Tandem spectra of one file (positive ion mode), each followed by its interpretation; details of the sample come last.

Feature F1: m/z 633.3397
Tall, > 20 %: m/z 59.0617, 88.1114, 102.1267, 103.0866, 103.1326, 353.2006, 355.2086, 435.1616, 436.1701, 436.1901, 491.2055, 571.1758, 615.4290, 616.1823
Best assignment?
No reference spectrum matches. No confident formula. By mass alone: 103.0866 C4H11N2O+, 102.1267 C6H16N+, 88.1114 C5H14N+. Retention time: 3.0 min.

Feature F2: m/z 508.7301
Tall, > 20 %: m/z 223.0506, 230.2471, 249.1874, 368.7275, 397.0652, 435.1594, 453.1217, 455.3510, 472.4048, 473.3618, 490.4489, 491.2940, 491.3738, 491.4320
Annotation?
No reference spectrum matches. No confident formula. Retention time: 2.0 min.

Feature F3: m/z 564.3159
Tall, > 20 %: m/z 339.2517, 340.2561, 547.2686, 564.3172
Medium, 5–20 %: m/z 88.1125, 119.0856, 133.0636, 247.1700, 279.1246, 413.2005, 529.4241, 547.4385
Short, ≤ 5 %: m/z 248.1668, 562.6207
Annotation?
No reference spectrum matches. No confident formula. By mass alone: 119.0856 C9H11+, 88.1125 C5H14N+. Retention time: 1.8 min.

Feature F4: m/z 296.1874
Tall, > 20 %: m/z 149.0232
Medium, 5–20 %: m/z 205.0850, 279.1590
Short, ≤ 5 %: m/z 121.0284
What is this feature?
Likely Dibutyl phthalate, CCCCOC(=O)c1ccccc1C(=O)OCCCC or a close isomer (C16H22O4, [M+NH4]+). (p = 0.90). Retention time: 3.2 min.
Assigned peaks: 279.1590 C16H23O4+ loss of NH3; 149.0232 C8H5O3+ loss of C8H21NO
Candidates for C16H22O4 [M+NH4]+, with the chance of each: 0.45 Dibutyl phthalate, CCCCOC(=O)c1ccccc1C(=O)OCCCC; 0.03 Diisobutyl phthalate, CC(C)COC(=O)c1ccccc1C(=O)OCC(C)C; 0.52 none of these

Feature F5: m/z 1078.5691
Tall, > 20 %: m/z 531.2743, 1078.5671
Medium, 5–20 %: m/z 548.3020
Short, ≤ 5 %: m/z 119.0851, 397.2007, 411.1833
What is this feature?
Ion formula probably C66H80NO12+. Another ion of the same compound would help confirm this. Some main peaks are unassigned, so the spectrum may be mixed. Retention time: 2.7 min.

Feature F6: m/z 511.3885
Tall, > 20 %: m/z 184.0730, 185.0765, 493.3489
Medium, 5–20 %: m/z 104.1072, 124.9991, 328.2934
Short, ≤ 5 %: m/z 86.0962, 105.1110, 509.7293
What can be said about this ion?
C25H56N2O6P+; most likely C25H52NO6P as [M+NH4]+. No structure assigned. (p = 0.75). Retention time: 1.9 min.
Assigned peaks: 184.0730 C5H15NO4P+; 104.1072 C5H14NO+

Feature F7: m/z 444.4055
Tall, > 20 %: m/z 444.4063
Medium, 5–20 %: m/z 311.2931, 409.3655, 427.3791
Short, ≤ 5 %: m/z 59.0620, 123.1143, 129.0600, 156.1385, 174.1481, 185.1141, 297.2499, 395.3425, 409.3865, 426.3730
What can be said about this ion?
Ion formula probably C26H54NO4+. (p = 0.89). Retention time: 4.5 min.
Assigned peaks: 444.4063 C26H54NO4+ (precursor); 427.3791 C26H51O4+ loss of NH3; 409.3655 C26H49O3+ loss of H2O + NH3; 311.2931 C20H39O2+ loss of C6H15NO2; 174.1481 C9H20NO2+; 156.1385 C9H18NO+

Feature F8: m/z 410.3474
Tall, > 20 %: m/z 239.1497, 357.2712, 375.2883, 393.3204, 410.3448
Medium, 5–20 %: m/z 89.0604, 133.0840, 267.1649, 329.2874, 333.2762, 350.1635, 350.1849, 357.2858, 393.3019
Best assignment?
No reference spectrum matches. No confident formula. Neutral losses: NH3 to 393.3204. By mass alone: 89.0604 C4H9O2+. Often a marker: 89.0604 (polyethylene glycol unit); isomers are possible. Retention time: 1.5 min.

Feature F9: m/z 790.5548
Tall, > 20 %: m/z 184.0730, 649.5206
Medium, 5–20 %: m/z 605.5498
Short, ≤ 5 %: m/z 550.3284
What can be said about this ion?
Ion formula probably C40H82NNaO10P+. Another ion of the same compound would help confirm this. (p = 0.64). Retention time: 6.5 min.

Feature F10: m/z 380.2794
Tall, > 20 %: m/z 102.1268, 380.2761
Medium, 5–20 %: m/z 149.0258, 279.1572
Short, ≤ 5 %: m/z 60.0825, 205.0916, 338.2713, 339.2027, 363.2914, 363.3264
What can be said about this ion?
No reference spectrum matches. Ranked ion formulas (unconfirmed): C22H38NO4+ (score 0.68, explains 49%). Assuming C22H38NO4+: main product ions: 338.2713 C20H36NO3+, 102.1268 C6H16N+. Retention time: 3.2 min.

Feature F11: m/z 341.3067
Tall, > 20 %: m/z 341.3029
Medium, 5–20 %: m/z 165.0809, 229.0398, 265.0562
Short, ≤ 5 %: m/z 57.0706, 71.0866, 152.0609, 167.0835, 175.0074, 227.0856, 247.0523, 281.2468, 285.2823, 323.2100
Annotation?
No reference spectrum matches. No confident formula. By mass alone: 71.0866 C5H11+, 57.0706 C4H9+. Retention time: 3.8 min.

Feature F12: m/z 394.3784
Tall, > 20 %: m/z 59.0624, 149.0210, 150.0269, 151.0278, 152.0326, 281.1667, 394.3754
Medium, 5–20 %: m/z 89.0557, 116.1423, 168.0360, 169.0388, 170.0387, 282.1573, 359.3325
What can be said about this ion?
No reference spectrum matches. No confident formula. By mass alone: 116.1423 C7H18N+. Retention time: 3.9 min.

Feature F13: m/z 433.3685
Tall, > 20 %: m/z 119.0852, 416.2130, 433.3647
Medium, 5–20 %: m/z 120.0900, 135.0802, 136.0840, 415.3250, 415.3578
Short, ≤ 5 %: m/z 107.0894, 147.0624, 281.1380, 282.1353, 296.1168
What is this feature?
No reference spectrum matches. No confident formula. Neutral losses: H2O to 415.3578. By mass alone: 119.0852 C9H11+. Retention time: 1.5 min.

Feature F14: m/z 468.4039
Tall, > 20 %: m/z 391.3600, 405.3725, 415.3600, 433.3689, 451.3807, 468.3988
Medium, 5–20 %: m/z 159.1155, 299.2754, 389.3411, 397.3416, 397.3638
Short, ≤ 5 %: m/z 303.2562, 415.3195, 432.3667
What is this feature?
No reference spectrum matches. Ranked ion formulas (unconfirmed): C28H54NO4+ (score 0.89, explains 50%). Assuming C28H54NO4+: fragment formulas: 451.3807 C28H51O4+, 433.3689 C28H49O3+, 415.3600 C28H47O2+, 405.3725 C27H49O2+, 389.3411 C26H45O2+. Retention time: 2.2 min.

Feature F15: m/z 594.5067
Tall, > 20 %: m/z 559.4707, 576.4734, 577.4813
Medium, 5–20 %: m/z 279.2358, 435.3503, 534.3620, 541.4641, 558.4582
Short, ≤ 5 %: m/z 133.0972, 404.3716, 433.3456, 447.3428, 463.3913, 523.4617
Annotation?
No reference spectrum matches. No confident formula. Neutral losses: NH3 to 577.4813, H2O + NH3 to 559.4707. Retention time: 2.3 min.

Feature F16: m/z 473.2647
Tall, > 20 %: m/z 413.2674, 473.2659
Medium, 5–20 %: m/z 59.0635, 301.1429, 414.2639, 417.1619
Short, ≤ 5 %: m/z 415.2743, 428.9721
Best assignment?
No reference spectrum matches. Ranked ion formulas (unconfirmed): C26H37N2O6+ (score 0.11, explains 49%). Retention time: 4.5 min.

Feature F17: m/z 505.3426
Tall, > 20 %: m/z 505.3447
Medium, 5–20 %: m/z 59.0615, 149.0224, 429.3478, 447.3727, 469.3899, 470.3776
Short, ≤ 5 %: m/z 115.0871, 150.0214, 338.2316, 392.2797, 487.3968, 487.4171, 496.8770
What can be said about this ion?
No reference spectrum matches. No confident formula. By mass alone: 115.0871 C5H11N2O+, 59.0615 C2H7N2+. Retention time: 3.8 min.

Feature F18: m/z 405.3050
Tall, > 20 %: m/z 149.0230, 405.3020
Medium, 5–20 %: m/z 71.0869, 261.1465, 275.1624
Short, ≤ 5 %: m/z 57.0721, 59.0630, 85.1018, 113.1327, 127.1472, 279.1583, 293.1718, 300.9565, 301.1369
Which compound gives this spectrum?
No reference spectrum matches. No confident formula. By mass alone: 127.1472 C9H19+, 113.1327 C8H17+, 85.1018 C6H13+. Retention time: 4.4 min.

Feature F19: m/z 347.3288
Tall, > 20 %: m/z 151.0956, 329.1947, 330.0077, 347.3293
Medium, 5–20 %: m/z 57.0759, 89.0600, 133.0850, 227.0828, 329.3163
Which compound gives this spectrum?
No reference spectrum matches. No confident formula. Neutral losses: H2O to 329.3163. By mass alone: 89.0600 C4H9O2+. Often a marker: 89.0600 (polyethylene glycol unit); isomers are possible. Retention time: 2.7 min.

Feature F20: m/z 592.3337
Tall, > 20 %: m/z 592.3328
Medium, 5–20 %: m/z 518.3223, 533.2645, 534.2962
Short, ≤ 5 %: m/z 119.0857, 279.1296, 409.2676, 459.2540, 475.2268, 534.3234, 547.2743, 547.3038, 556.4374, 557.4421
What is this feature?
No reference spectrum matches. No confident formula. Neutral losses: C2H7N to 547.2743. By mass alone: 119.0857 C9H11+. Retention time: 1.5 min.

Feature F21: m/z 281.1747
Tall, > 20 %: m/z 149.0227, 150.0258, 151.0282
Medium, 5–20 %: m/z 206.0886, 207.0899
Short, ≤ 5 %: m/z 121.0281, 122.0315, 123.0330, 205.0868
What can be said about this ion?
Ion formula probably C16H25O4+. The call may need more than this one scan. Some main peaks are unassigned, so the spectrum may be mixed. Retention time: 8.3 min.

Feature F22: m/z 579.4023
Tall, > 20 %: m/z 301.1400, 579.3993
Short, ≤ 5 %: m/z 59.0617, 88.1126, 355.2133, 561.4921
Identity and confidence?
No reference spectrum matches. Ranked ion formulas (unconfirmed): C32H55N2O7+ (score 0.08, explains 79%). Retention time: 1.9 min.

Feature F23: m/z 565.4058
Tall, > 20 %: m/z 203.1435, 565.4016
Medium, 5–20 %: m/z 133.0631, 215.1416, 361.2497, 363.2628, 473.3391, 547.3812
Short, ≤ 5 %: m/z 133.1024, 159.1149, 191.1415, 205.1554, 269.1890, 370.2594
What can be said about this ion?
Tentatively Canthaxanthin (Euglenanone), CC(C=CC=C(C)C=CC1=C(C)C(=O)CCC1(C)C)=CC=CC=C(C)C=CC=C(C)C=CC1=C(C)C(=O)CCC1(C)C or a related isomer (C40H52O2, [M+H]+). Retention time: 5.4 min.

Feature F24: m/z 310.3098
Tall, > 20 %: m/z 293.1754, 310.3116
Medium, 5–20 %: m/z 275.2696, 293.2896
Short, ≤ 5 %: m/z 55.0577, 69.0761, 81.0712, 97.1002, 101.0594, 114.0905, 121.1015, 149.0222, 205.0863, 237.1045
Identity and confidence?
Ion formula probably C20H40NO+. The call may need more than this one scan. Retention time: 3.7 min.

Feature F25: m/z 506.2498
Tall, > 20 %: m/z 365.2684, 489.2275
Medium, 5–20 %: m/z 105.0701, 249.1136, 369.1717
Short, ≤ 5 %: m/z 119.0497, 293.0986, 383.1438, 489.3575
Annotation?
Ion formula probably C30H36NO6+. (p = 0.57). Retention time: 1.5 min.
Assigned peaks: 489.2275 C30H33O6+ loss of NH3; 369.1717 C22H25O5+ loss of C8H11NO; 249.1136 C14H17O4+; 105.0701 C8H9+

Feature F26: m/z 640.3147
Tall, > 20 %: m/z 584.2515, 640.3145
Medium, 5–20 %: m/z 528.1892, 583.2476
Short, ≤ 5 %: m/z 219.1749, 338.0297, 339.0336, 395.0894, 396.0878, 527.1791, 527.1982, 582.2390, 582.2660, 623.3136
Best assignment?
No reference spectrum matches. No confident formula. Neutral losses: C4H8 to 584.2515. Retention time: 2.7 min.

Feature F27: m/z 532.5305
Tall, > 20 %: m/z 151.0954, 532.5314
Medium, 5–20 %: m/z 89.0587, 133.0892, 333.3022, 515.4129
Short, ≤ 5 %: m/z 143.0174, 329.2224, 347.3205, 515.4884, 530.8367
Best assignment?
C32H70NO4+; most likely C32H66O4 as [M+NH4]+. No structure assigned. (p = 0.72). Retention time: 7.8 min.
Assigned peaks: 532.5314 C32H70NO4+ (precursor); 333.3022 C19H41O4+ loss of C13H29N; 151.0954 C6H15O4+
Candidates for C32H66O4 [M+NH4]+, with the chance of each: 0.37 2-[2-(2-hexacosoxyethoxy)ethoxy]ethanol, CCCCCCCCCCCCCCCCCCCCCCCCCCOCCOCCOCCO; 0.12 1-[2-[2-(2-tridecoxyethoxy)ethoxy]ethoxy]tridecane, CCCCCCCCCCCCCOCCOCCOCCOCCCCCCCCCCCCC; 0.51 none of these

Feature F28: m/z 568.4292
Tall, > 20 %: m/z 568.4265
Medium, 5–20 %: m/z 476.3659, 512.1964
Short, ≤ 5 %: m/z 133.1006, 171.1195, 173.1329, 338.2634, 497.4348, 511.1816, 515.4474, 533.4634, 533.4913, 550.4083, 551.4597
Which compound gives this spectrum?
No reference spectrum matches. No confident formula. By mass alone: 173.1329 C13H17+, 133.1006 C10H13+. Retention time: 4.7 min.

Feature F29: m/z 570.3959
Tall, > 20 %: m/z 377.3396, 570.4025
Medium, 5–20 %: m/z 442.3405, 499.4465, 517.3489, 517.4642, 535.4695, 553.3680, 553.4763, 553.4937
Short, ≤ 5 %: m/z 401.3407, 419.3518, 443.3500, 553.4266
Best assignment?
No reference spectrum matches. Ranked ion formulas (unconfirmed): C38H52NO3+ (score 0.48, explains 49%). Neutral losses: NH3 to 553.3680. Retention time: 3.0 min.

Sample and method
Source: Homo sapiens
Time: baseline
Clinical group: fatty liver disease (NAFLD)
Treatment: subcutaneous leptin
Method: positive mode QTOF
Material: serum
Title: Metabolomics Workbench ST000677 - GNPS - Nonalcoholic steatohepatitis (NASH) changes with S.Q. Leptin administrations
